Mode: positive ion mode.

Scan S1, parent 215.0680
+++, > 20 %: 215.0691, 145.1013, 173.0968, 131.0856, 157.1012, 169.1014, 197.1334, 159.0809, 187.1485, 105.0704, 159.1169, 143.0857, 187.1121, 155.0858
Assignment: Fragments with one fitting formula: 143.0857 C11H11+, 131.0856 C10H11+, 105.0704 C8H9+. No formula scored well. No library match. RT = 158 s

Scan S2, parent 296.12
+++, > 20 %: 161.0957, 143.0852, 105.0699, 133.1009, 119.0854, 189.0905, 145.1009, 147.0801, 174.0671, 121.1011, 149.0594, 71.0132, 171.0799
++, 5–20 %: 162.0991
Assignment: Best ion formula, uncertain: C15H19O6+. The selected precursor is its M+1 isotope peak. RT = 131 s

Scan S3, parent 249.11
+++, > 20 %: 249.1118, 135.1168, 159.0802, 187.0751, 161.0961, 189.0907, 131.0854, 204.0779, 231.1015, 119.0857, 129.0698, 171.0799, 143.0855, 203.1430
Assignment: Fragments with one fitting formula: 135.1168 C10H15+, 119.0857 C9H11+. No formula scored well. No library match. RT = 123 s

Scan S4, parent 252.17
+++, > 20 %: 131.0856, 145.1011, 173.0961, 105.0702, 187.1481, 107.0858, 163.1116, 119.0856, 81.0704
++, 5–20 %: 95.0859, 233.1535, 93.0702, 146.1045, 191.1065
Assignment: Fragments with one fitting formula: 163.1116 C11H15O+, 131.0856 C10H11+, 119.0856 C9H11+, 107.0858 C8H11+, 105.0702 C8H9+, 95.0859 C7H11+, 93.0702 C7H9+, 81.0704 C6H9+. No formula scored well. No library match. RT = 151 s

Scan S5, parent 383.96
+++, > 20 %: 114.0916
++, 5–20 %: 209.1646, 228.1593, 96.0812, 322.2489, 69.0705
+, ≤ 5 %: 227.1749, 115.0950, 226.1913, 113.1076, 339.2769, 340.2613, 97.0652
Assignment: Fragments with one fitting formula: 114.0916 C6H12NO+, 96.0812 C6H10N+, 69.0705 C5H9+. No formula scored well. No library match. RT = 146 s

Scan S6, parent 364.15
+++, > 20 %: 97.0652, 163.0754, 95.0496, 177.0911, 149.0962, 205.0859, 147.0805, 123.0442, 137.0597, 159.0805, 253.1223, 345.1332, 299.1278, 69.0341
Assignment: Fragments with one fitting formula: 149.0962 C10H13O+, 123.0442 C7H7O2+, 97.0652 C6H9O+, 95.0496 C6H7O+, 69.0341 C4H5O+. No formula scored well. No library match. RT = 126 s

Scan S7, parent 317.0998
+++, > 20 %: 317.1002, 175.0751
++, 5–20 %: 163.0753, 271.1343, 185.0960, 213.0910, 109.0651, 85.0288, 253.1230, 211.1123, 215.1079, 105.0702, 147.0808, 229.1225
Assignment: Fragments with one fitting formula: 109.0651 C7H9O+, 105.0702 C8H9+, 85.0288 C4H5O2+. No formula scored well. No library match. RT = 130 s

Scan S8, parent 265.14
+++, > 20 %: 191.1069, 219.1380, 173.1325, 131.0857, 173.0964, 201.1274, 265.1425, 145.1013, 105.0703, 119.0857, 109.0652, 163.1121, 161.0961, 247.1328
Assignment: Fragments with one fitting formula: 109.0652 C7H9O+. No formula scored well. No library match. RT = 120 s

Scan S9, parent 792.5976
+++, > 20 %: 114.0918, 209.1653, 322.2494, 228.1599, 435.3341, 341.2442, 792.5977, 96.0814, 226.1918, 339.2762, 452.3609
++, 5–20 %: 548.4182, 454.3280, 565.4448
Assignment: Fragments with one fitting formula: 114.0918 C6H12NO+, 96.0814 C6H10N+. No formula scored well. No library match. RT = 144 s

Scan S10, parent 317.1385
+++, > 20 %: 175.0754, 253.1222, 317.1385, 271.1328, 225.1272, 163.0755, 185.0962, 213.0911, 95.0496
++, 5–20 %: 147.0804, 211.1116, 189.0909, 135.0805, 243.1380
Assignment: Likely calcium adduct ion: CaC15H26O3Na+. RT = 126 s

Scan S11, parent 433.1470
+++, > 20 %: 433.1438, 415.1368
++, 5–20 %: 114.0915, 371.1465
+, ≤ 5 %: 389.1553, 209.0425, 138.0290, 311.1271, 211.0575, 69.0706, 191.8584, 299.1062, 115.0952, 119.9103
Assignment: Fragments with one fitting formula: 114.0915 C6H12NO+. No formula scored well. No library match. RT = 141 s

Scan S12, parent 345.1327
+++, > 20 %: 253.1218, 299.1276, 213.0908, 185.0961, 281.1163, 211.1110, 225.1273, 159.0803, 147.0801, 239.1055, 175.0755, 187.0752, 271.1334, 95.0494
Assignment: Fragments with one fitting formula: 95.0494 C6H7O+. No formula scored well. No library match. RT = 122 s

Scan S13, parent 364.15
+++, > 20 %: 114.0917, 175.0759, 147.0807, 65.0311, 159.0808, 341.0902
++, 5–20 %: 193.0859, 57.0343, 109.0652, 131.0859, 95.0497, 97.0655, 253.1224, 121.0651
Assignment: Fragments with one fitting formula: 131.0859 C10H11+, 121.0651 C8H9O+, 114.0917 C6H12NO+, 109.0652 C7H9O+, 95.0497 C6H7O+. No formula scored well. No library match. RT = 163 s

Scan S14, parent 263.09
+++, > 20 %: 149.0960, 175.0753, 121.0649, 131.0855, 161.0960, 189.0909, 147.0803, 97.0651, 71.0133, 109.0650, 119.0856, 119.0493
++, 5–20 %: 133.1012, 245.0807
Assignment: Fragments with one fitting formula: 149.0960 C10H13O+, 131.0855 C10H11+, 121.0649 C8H9O+, 119.0856 C9H11+, 109.0650 C7H9O+, 97.0651 C6H9O+, 71.0133 C3H3O2+. No formula scored well. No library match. RT = 119 s

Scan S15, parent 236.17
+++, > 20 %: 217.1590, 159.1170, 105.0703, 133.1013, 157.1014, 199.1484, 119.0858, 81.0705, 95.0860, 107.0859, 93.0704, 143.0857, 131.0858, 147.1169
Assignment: No formula scored well. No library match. RT = 142 s

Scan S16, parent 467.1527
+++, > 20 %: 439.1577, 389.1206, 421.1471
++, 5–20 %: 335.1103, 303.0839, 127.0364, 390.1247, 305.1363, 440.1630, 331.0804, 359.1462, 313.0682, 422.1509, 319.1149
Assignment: No formula scored well. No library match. RT = 118 s

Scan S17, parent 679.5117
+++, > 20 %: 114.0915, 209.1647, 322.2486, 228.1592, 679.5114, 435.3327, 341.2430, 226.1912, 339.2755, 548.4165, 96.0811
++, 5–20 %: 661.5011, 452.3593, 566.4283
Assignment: Fragments with one fitting formula: 114.0915 C6H12NO+, 96.0811 C6H10N+. No formula scored well. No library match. RT = 137 s

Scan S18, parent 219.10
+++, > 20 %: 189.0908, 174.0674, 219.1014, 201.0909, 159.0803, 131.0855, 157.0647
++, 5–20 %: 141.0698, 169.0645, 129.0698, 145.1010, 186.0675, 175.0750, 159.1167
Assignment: Fragments with one fitting formula: 141.0698 C11H9+, 131.0855 C10H11+, 129.0698 C10H9+. No formula scored well. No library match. RT = 133 s

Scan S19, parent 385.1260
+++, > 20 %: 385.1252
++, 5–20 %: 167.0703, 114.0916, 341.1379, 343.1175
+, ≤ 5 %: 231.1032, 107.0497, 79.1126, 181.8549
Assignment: Fragments with one fitting formula: 114.0916 C6H12NO+, 107.0497 C7H7O+. No formula scored well. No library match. RT = 162 s

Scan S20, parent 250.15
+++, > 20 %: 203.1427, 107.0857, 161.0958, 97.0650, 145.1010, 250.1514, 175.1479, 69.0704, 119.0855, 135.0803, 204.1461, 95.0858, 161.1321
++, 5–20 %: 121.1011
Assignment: No formula scored well. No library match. RT = 161 s

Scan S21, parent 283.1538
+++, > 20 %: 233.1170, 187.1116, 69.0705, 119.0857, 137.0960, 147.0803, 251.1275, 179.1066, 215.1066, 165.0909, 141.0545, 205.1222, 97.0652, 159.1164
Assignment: Fragments with one fitting formula: 141.0545 C7H9O3+, 137.0960 C9H13O+, 119.0857 C9H11+, 97.0652 C6H9O+, 69.0705 C5H9+. No formula scored well. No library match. RT = 146 s

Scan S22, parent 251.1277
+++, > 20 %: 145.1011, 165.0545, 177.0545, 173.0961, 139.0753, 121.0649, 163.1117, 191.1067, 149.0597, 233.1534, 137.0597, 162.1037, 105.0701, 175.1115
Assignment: Fragments with one fitting formula: 163.1117 C11H15O+, 121.0649 C8H9O+, 105.0701 C8H9+. No formula scored well. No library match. RT = 120 s

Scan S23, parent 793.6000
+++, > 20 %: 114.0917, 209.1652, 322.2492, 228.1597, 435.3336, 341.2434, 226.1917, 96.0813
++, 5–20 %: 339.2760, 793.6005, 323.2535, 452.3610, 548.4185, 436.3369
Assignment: Fragments with one fitting formula: 114.0917 C6H12NO+, 96.0813 C6H10N+. No formula scored well. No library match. RT = 144 s

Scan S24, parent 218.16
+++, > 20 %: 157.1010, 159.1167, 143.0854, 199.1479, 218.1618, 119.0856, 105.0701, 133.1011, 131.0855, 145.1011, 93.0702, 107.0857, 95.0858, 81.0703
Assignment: No formula scored well. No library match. RT = 142 s

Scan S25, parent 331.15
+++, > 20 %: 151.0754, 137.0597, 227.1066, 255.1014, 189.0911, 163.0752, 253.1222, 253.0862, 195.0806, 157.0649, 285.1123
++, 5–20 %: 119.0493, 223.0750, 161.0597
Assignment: No formula scored well. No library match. RT = 159 s

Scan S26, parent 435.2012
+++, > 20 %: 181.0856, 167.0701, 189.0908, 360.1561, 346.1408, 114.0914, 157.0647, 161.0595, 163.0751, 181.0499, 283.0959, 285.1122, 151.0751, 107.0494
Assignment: Fragments with one fitting formula: 114.0914 C6H12NO+, 107.0494 C7H7O+. No formula scored well. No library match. RT = 148 s

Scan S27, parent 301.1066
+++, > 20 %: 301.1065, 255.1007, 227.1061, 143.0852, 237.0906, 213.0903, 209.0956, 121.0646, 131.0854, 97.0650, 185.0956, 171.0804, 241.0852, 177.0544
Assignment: Fragments with one fitting formula: 143.0852 C11H11+, 131.0854 C10H11+, 121.0646 C8H9O+, 97.0650 C6H9O+. No formula scored well. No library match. RT = 121 s

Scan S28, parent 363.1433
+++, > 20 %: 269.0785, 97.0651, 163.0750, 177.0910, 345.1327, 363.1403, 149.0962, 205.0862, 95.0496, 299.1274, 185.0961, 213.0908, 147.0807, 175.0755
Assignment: Fragments with one fitting formula: 149.0962 C10H13O+, 97.0651 C6H9O+, 95.0496 C6H7O+. No formula scored well. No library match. RT = 137 s

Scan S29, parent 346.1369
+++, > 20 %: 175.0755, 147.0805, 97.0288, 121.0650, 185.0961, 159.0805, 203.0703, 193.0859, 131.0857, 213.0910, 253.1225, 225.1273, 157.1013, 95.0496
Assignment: The ion is C19H21O6+. The selected precursor is its M+1 isotope peak. RT = 162 s

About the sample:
Organism: Euphorbiaceae
MS platform: Q-Exactive Plus
Preparation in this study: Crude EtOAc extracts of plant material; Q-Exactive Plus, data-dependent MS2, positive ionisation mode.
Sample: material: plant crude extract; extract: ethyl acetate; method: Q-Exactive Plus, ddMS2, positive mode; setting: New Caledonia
Dataset: New Caledonian Euphorbiaceae part1
Keywords: euphorbiaceae, new-caledonia
